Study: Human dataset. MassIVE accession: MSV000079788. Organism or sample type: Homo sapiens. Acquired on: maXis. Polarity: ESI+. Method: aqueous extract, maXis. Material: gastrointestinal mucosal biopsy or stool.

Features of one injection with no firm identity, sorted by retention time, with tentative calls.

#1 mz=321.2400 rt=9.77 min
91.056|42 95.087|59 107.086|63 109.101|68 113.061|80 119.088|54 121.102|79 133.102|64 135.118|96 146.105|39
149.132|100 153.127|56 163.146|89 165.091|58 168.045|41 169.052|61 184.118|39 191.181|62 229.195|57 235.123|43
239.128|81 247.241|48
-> Best ion formula, uncertain: C20H33O3+. This scan alone may not settle the call.

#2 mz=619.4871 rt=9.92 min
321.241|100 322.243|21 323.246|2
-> Best ion formula, uncertain: C36H68NaO6+. (p = 0.82)

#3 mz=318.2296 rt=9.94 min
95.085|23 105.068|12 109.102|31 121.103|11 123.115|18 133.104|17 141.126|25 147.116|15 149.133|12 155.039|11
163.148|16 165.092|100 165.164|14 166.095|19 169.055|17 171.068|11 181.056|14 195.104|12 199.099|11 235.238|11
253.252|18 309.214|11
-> Low-mass fragments fit 165.164 C12H21+, 109.102 C8H13+, 95.085 C7H11+.

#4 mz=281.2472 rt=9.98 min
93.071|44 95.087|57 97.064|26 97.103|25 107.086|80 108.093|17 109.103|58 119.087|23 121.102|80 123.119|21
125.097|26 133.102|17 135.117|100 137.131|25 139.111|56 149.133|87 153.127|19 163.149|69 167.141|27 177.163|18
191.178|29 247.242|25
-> Best ion formula, uncertain: C18H33O2+. (p = 0.76).
Peak formulas, by exact mass: m/z 97.064 C6H9O+; m/z 107.086 C8H11+; m/z 121.102 C9H13+; m/z 133.102 C10H13+; m/z 135.117 C10H15+; m/z 139.111 C9H15O+; m/z 149.133 C11H17+; m/z 153.127 C10H17O+; m/z 163.149 C12H19+; m/z 177.163 C13H21+; m/z 191.178 C14H23+ (C4H10O2 lost)

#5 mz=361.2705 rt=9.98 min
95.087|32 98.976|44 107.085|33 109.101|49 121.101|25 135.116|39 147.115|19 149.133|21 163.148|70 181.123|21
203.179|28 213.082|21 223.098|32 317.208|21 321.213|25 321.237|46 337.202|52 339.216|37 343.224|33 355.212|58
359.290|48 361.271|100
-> Low-mass fragments fit 163.148 C12H19+, 149.133 C11H17+, 121.101 C9H13+, 109.101 C8H13+, 107.085 C8H11+.

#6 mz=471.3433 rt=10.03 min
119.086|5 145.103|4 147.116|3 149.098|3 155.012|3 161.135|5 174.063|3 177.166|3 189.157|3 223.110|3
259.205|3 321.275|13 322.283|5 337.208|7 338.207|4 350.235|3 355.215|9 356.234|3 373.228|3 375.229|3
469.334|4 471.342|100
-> Best ion formula, uncertain: C28H48NaO4+.

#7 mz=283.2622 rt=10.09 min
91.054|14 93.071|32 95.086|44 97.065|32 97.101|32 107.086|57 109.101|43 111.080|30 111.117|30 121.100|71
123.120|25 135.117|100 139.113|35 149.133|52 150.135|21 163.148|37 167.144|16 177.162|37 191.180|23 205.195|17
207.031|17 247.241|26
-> C18H35O2+; most likely C18H34O2 as [M+H]+. No structure assigned. (p = 0.84).
Peak formulas, by exact mass: m/z 91.054 C7H7+; m/z 93.071 C7H9+; m/z 95.086 C7H11+; m/z 97.065 C6H9O+; m/z 97.101 C7H13+; m/z 107.086 C8H11+; m/z 109.101 C8H13+; m/z 111.080 C7H11O+; m/z 111.117 C8H15+; m/z 121.100 C9H13+; m/z 135.117 C10H15+; m/z 149.133 C11H17+; m/z 167.144 C11H19O+; m/z 205.195 C15H25+ (C3H10O2 lost); m/z 247.241 C18H31+ (2 H2O lost)

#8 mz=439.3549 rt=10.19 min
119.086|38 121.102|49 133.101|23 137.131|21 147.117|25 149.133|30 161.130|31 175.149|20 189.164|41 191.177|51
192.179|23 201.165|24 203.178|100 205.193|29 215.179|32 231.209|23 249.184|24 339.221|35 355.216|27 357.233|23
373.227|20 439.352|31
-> Ion formula C30H47O2+; adduct and structure open.

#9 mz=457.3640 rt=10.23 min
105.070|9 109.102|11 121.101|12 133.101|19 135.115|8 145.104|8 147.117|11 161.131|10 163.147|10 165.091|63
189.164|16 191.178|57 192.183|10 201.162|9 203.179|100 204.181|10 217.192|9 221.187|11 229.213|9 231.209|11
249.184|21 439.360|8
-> Tentatively Oleanolic acid, CC1(C)CCC2(C(=O)O)CCC3(C)C(=CCC4C5(C)CCC(O)C(C)(C)C5CCC43C)C2C1 or a related isomer (C30H48O3, [M+H]+). (p = 0.66).
Chance of each structure for C30H48O3 [M+H]+: 0.20 Oleanolic acid, CC1(C)CCC2(C(=O)O)CCC3(C)C(=CCC4C5(C)CCC(O)C(C)(C)C5CCC43C)C2C1; 0.12 Ursolic acid, CC1CCC2(C(=O)O)CCC3(C)C(=CCC4C5(C)CCC(O)C(C)(C)C5CCC43C)C2C1C; 0.07 Katonic acid, CC1(C(=O)O)CCC2(C)CCC3(C)C(=CCC4C5(C)CCC(O)C(C)(C)C5CCC43C)C2C1; 0.05 Ursolic acid (Malol), CC1CC(C(=O)O)C2CCC3(C)C(=CCC4C5(C)CCC(O)C(C)(C)C5CCC43C)C2C1C; 0.05 Oleanolic Acid (Caryophyllin), CC1(C)CC(C(=O)O)C2CCC3(C)C(=CCC4C5(C)CCC(O)C(C)(C)C5CCC43C)C2C1; 0.51 none of these
Peak formulas, by exact mass: m/z 105.070 C8H9+; m/z 121.101 C9H13+; m/z 133.101 C10H13+; m/z 147.117 C11H15+; m/z 163.147 C12H19+; m/z 165.091 C10H13O2+; m/z 189.164 C14H21+; m/z 203.179 C15H23+; m/z 249.184 C16H25O2+

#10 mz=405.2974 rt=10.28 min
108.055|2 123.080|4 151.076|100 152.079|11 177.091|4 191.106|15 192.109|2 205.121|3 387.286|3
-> [M+H]+ of C25H40O4; probably 11'-Carboxy-gamma-chromanol, Cc1c(O)cc2c(c1C)OC(C)(CCCC(C)CCCC(C)CCC(=O)O)CC2 or a near isomer. Likely class: Prenol lipids. (p = 0.71).
Chance of each structure for C25H40O4 [M+H]+: 0.71 11'-Carboxy-gamma-chromanol, Cc1c(O)cc2c(c1C)OC(C)(CCCC(C)CCCC(C)CCC(=O)O)CC2; 0.29 none of these
Peak formulas, by exact mass: m/z 151.076 C9H11O2+; m/z 191.106 C12H15O2+

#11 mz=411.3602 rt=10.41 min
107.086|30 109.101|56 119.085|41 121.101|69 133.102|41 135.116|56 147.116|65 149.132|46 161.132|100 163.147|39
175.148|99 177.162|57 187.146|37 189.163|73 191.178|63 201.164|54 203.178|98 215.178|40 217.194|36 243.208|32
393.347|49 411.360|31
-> C29H47O+; most likely C29H46O as [M+H]+. No structure assigned. (p = 0.82).
Chance of each structure for C29H46O [M+H]+: 0.26 CC1(C)CCC2CCC3(C)C(=CCC4C5(C)CCC(=O)C(C)(C)C5CCC43C)C2C1; 0.03 CC1CCC2(C)CCC3(C)C(=CCC4C5(C)CCC(=O)C(C)C5CCC43C)C2C1C; 0.71 none of these
Peak formulas, by exact mass: m/z 109.101 C8H13+; m/z 119.085 C9H11+; m/z 121.101 C9H13+; m/z 133.102 C10H13+; m/z 135.116 C10H15+; m/z 147.116 C11H15+; m/z 149.132 C11H17+; m/z 161.132 C12H17+; m/z 163.147 C12H19+; m/z 175.148 C13H19+; m/z 189.163 C14H21+; m/z 191.178 C14H23+; m/z 201.164 C15H21+; m/z 203.178 C15H23+; m/z 217.194 C16H25+; m/z 411.360 C29H47O+ (precursor)

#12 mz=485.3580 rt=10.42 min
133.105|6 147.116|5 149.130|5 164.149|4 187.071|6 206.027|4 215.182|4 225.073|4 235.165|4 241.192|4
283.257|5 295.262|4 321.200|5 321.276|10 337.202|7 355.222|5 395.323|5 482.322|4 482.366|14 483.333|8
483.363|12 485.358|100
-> No annotation.

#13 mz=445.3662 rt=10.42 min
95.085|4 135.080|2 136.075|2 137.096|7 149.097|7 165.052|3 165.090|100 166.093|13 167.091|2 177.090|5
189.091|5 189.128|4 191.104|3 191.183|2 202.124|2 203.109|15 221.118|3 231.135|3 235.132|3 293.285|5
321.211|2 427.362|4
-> C29H49O3+; most likely C29H48O3 as [M+H]+. No structure assigned. Likely class: Prenol lipids. This scan alone may not settle the call. (p = 0.85).
Chance of each structure for C29H48O3 [M+H]+: 0.08 Cc1c(C)c2c(c(C)c1O)CCC(C)(CCCC(C)CCCC(C)CCCC(C)C=O)O2 (in silico); 0.04 Cc1c(C)c2c(c(C)c1O)CCC(C)(CCCC(C)CCCC(C)CCCC1(C)CO1)O2 (in silico); 0.03 Cc1c(C)c2c(c(C)c1O)CC(=O)C(C)(CCCC(C)CCCC(C)CCCC(C)C)O2; 0.85 none of these
Peak formulas, by exact mass: m/z 137.096 C9H13O+; m/z 149.097 C10H13O+; m/z 165.090 C10H13O2+; m/z 189.091 C12H13O2+; m/z 189.128 C13H17O+; m/z 293.285 C20H37O+

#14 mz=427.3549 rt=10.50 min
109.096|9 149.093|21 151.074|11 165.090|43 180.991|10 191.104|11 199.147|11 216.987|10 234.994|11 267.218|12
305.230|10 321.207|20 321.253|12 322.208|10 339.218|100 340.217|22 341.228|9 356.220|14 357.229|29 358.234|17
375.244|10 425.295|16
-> Best ion formula, uncertain: C29H47O2+. This scan alone may not settle the call. Much of the strong signal is not assigned to this ion.

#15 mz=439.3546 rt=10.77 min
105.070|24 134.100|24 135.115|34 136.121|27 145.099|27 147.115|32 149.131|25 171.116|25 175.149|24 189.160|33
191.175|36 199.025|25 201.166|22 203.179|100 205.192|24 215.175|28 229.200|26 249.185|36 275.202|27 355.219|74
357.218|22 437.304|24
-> Best ion formula, uncertain: C30H47O2+. Much of the strong signal is not assigned to this ion.

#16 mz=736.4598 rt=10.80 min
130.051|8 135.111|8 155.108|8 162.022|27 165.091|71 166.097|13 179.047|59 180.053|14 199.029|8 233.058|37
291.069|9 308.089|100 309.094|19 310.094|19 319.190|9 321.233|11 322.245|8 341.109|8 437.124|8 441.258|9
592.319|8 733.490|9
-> Low-mass fragments fit 165.091 C10H13O2+.

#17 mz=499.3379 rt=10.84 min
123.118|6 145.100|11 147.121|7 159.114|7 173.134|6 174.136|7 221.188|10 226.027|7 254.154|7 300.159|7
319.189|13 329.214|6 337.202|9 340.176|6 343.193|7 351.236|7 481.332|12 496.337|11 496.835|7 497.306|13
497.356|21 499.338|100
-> Best ion formula, uncertain: C29H48NaO5+.

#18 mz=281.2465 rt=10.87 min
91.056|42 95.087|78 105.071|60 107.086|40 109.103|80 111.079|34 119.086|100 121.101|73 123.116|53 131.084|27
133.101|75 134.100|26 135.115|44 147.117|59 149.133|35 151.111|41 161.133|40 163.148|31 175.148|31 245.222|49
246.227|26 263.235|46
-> Ion formula C18H33O2+; adduct and structure open. This scan alone may not settle the call.

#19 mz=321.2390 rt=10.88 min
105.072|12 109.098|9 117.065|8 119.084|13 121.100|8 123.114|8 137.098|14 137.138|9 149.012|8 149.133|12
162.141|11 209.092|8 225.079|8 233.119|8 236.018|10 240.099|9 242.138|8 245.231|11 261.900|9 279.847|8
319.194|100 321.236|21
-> Best ion formula, uncertain: C18H34NaO3+. Another ion of the same compound would help confirm this. Much of the strong signal is not assigned to this ion.

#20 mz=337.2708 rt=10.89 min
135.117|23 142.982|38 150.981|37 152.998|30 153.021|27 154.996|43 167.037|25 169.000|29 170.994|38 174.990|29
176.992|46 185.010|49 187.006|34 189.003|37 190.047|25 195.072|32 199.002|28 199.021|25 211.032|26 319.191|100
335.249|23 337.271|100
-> Ion formula C19H38NaO3+; adduct and structure open. Another ion of the same compound would help confirm this. Much of the strong signal is not assigned to this ion.

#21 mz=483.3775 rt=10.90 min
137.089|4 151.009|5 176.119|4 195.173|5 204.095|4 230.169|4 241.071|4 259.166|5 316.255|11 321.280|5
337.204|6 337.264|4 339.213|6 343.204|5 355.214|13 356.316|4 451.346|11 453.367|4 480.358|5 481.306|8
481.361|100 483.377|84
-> Ranked ion formulas (unconfirmed): C27H51N2O5+ 0.15.

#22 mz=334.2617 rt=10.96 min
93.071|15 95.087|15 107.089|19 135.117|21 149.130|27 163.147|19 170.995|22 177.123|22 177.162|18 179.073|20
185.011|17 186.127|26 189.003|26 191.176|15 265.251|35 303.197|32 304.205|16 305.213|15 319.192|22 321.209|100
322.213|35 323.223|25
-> Not annotated.
